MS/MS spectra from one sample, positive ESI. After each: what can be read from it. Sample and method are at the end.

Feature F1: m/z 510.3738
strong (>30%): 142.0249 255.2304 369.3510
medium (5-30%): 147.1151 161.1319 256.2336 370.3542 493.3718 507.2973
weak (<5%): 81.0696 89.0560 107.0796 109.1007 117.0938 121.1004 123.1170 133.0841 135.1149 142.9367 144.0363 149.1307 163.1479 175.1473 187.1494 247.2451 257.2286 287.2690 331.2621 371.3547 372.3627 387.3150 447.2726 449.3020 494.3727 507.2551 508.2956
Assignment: By mass alone: 161.1319 C12H17+. No confident formula. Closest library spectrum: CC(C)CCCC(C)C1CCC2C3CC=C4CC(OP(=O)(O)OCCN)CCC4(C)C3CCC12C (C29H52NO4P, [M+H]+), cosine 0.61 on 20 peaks; too weak to name it. Retention time: 7.0 min.

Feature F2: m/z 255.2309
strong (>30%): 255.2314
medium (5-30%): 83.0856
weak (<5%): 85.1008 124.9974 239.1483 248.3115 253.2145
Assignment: Tentative composition C16H31O2+. This scan alone may not settle the call. Retention time: 7.0 min.

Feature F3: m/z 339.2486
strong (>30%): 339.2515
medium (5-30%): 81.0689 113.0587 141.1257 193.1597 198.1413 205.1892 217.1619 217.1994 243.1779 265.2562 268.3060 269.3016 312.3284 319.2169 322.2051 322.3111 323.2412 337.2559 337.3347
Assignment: Tentative composition C18H36NaO4+. This scan alone may not settle the call. Retention time: 7.0 min.

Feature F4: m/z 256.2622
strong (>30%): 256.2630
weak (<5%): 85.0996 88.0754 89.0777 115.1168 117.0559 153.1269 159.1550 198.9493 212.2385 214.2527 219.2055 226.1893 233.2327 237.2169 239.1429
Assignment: Ion formula C16H34NO+; adduct and structure open. This scan alone may not settle the call. Retention time: 7.0 min.

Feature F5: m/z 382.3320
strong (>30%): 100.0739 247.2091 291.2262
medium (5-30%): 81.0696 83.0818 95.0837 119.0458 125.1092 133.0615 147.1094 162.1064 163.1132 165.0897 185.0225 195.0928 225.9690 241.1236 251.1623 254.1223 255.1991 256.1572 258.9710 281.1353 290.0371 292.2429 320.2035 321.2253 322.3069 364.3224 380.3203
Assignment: Ion formula C23H44NO3+; adduct and structure open. Some main peaks are unassigned, so the spectrum may be mixed. Retention time: 7.1 min.

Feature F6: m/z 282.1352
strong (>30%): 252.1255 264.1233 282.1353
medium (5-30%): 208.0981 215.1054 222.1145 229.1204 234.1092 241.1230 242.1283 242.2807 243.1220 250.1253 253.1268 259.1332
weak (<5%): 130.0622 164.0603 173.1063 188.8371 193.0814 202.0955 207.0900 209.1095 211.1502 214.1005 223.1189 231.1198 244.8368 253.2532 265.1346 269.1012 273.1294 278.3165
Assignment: Mass differences fit H2O to 264.1233, C2H4O2 to 222.1145. No confident formula. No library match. Retention time: 7.1 min.

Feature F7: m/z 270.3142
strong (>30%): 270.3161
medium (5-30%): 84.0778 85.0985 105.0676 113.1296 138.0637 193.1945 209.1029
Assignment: Ion formula C18H40N+; adduct and structure open. This scan alone may not settle the call. Retention time: 7.2 min.

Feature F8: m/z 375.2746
strong (>30%): 227.2011 [C14H27O2+]
medium (5-30%): 83.0814 95.0613 105.0683 131.0705 [C6H11O3+] 137.0584 [C8H9O2+] 157.0963 162.1013 183.1779 202.1313 228.1992 229.8953 231.1187 275.2407 283.2603 290.1679 315.2450 331.1628 338.1458 373.2089 373.2495 373.3203
weak (<5%): 186.1019
Assignment: Likely formula C20H38O6 ([M+H]+, ion C20H39O6+). This scan alone may not settle the call. Retention time: 7.2 min.

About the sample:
Source: Homo sapiens
Instrument: maXis
Study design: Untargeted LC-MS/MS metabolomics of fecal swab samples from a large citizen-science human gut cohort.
Clinical group: healthy
Extract: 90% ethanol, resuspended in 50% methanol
Material: feces
Data set: AmericanGut3K dataset
Accession: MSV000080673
